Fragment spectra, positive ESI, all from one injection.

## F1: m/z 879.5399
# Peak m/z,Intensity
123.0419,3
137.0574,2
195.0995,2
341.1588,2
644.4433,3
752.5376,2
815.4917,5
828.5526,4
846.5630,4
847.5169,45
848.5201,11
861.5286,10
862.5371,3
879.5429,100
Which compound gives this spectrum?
Likely formula C46H80O14 ([M+Na]+, ion C46H80NaO14+). Observed at 500 s.
Peak formulas, by exact mass: 123.0419 C5H8NaO2+; 137.0574 C6H10NaO2+; 195.0995 C9H16NaO3+; 847.5169 C45H76NaO13+; 879.5429 C46H80NaO14+ precursor

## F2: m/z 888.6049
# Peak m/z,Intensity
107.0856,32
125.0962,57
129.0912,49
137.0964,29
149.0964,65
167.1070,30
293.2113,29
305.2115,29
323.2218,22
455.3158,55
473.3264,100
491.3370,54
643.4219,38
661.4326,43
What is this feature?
Tentatively CCCC(C(=O)O)C(OC)C(C)C1OC2(CCC(C)(C3OC(CCC)(C4OC(C5OC(O)(CO)C(C)CC5C)CC4C)CC3OC3CCC(OC)C(C)O3)O2)CC(OC)C1C or a related isomer (C47H82O14, [M+NH4]+). Likely class: Organooxygen compounds. Observed at 506 s.
Peak formulas, by exact mass: 107.0856 C8H11+; 125.0962 C8H13O+; 129.0912 C7H13O2+; 137.0964 C9H13O+; 149.0964 C10H13O+; 167.1070 C10H15O2+; 293.2113 C18H29O3+; 305.2115 C19H29O3+; 323.2218 C19H31O4+; 455.3158 C29H43O4+; 473.3264 C29H45O5+; 491.3370 C29H47O6+

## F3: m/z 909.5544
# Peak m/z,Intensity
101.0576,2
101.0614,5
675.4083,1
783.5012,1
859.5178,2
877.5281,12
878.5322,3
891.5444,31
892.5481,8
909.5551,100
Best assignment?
Likely formula C47H82O15 ([M+Na]+, ion C47H82NaO15+). Another ion of the same compound would help confirm this. Observed at 507 s.
Peak formulas, by exact mass: 877.5281 C46H78NaO14+; 891.5444 C47H80NaO14+; 909.5551 C47H82NaO15+ precursor

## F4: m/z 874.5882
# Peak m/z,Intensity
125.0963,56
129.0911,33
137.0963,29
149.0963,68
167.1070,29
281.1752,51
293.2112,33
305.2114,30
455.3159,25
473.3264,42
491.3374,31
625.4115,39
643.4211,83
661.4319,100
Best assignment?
Likely formula C46H80O14 ([M+NH4]+, ion C46H84NO14+). Observed at 514 s.
Peak formulas, by exact mass: 125.0963 C8H13O+; 129.0911 C7H13O2+; 137.0963 C9H13O+; 149.0963 C10H13O+; 167.1070 C10H15O2+; 281.1752 C16H25O4+; 293.2112 C18H29O3+; 305.2114 C19H29O3+; 455.3159 C29H43O4+; 473.3264 C29H45O5+; 491.3374 C29H47O6+

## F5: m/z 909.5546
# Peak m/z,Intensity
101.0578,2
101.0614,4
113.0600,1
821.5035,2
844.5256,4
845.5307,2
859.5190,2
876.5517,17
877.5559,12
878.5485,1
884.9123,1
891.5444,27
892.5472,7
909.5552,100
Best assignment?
Ion formula probably C47H82NaO15+. Another ion of the same compound would help confirm this. Observed at 515 s.

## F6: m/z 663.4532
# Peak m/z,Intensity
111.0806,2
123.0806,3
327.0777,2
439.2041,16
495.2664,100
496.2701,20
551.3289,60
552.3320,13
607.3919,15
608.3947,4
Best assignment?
Likely Tris(2,4-di-tert-butylphenyl)phosphate, CC(C)(C)c1ccc(OP(=O)(Oc2ccc(C(C)(C)C)cc2C(C)(C)C)Oc2ccc(C(C)(C)C)cc2C(C)(C)C)c(C(C)(C)C)c1 (C42H63O4P, [M+H]+). Likely class: Organic phosphoric acids and derivatives. Observed at 515 s.
Peak formulas, by exact mass: 439.2041 C26H32O4P+; 495.2664 C30H40O4P+; 551.3289 C34H48O4P+; 607.3919 C38H56O4P+
Candidates for C42H63O4P [M+H]+, with the chance of each: Tris(2,4-di-tert-butylphenyl)phosphate, CC(C)(C)c1ccc(OP(=O)(Oc2ccc(C(C)(C)C)cc2C(C)(C)C)Oc2ccc(C(C)(C)C)cc2C(C)(C)C)c(C(C)(C)C)c1, p=0.83; not listed, p=0.17

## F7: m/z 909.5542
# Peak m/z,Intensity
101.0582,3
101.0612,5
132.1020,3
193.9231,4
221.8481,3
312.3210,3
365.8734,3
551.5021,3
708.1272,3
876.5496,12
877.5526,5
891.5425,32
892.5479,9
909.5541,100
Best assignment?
Ion formula probably C47H82NaO15+. Another ion of the same compound would help confirm this. Observed at 520 s.

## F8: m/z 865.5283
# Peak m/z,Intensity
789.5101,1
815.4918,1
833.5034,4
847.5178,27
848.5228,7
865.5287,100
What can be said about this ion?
Likely formula C45H78O14 ([M+Na]+, ion C45H78NaO14+). Observed at 525 s.
Peak formulas, by exact mass: 833.5034 C44H74NaO13+; 847.5178 C45H76NaO13+; 865.5287 C45H78NaO14+ precursor

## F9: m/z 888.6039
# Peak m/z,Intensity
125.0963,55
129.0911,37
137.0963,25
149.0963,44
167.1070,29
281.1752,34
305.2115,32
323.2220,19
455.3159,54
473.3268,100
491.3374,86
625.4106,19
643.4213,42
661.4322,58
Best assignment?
Tentatively CCCC(C(=O)O)C(OC)C(C)C1OC2(CCC(C)(C3OC(CCC)(C4OC(C5OC(O)(CO)C(C)CC5C)CC4C)CC3OC3CCC(OC)C(C)O3)O2)CC(OC)C1C or a related isomer (C47H82O14, [M+NH4]+). Likely class: Organooxygen compounds. Observed at 529 s.
Peak formulas, by exact mass: 125.0963 C8H13O+; 129.0911 C7H13O2+; 137.0963 C9H13O+; 149.0963 C10H13O+; 167.1070 C10H15O2+; 281.1752 C16H25O4+; 305.2115 C19H29O3+; 323.2220 C19H31O4+; 455.3159 C29H43O4+; 473.3268 C29H45O5+; 491.3374 C29H47O6+

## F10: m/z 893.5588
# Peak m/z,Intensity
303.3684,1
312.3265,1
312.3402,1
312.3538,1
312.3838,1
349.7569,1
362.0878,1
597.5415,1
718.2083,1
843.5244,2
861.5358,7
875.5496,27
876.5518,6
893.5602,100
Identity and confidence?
Likely formula C47H82O14 ([M+Na]+, ion C47H82NaO14+). Another ion of the same compound would help confirm this. Observed at 572 s.
Peak formulas, by exact mass: 861.5358 C46H78NaO13+; 875.5496 C47H80NaO13+; 893.5602 C47H82NaO14+ precursor

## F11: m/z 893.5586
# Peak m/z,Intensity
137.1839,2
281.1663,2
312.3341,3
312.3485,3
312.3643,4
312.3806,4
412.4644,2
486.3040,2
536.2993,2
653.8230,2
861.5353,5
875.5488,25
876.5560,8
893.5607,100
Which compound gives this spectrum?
Likely formula C47H82O14 ([M+Na]+, ion C47H82NaO14+). A better scan would help confirm this. Observed at 580 s.
Peak formulas, by exact mass: 861.5353 C46H78NaO13+; 875.5488 C47H80NaO13+; 876.5560 C47H81NaO13+•; 893.5607 C47H82NaO14+ precursor

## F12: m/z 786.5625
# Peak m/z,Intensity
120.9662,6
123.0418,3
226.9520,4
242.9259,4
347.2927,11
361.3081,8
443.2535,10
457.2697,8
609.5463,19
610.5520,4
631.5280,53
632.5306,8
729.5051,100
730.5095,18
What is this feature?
A weak lead: PE 36:0;O, C41H82NO9P, [M+Na]+. Observed at 649 s.
Peak formulas, by exact mass: 361.3081 C22H42NaO2+; 443.2535 C21H41NaO6P+; 457.2697 C22H43NaO6P+; 729.5051 C38H75NaO9P+

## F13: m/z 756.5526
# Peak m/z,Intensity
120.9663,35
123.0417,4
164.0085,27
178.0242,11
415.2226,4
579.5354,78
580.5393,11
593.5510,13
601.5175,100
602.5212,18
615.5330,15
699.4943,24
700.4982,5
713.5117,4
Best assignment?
Likely formula C40H80NO8P ([M+Na]+, ion C40H80NNaO8P+). Likely class: Glycerophospholipids. Observed at 649 s.
Peak formulas, by exact mass: 164.0085 C2H8NNaO4P+; 178.0242 C3H10NNaO4P+; 615.5330 C38H72NaO4+; 699.4943 C37H73NaO8P+; 713.5117 C38H75NaO8P+
Candidates for C40H80NO8P [M+Na]+, with the chance of each: PE-NMe(18:0/16:0), CCCCCCCCCCCCCCCCCC(=O)OCC(COP(=O)(O)OCCNC)OC(=O)CCCCCCCCCCCCCCC, p=0.26; PE-NMe(16:0/18:0), CCCCCCCCCCCCCCCCCC(=O)OC(COC(=O)CCCCCCCCCCCCCCC)COP(=O)(O)OCCNC, p=0.20; CCCCCCCCCCCCCCCCC(=O)OCC(COP(=O)(O)OCCNC)OC(=O)CCCCCCCCCCCCCCCC, p=0.04; not listed, p=0.50

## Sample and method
Sample origin: Streptomyces sp.
Mass spectrometer: Q Exactive
Study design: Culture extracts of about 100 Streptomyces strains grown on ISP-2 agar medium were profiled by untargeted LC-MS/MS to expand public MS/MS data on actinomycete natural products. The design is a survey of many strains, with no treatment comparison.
Extract: methanol
Material: culture extract
Method: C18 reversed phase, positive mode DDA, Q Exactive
Medium: ISP-2 agar
Time: 14 days
Title: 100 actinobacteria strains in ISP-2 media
Keywords: Streptomyces, Natural Products, Actinobacteria
Accession: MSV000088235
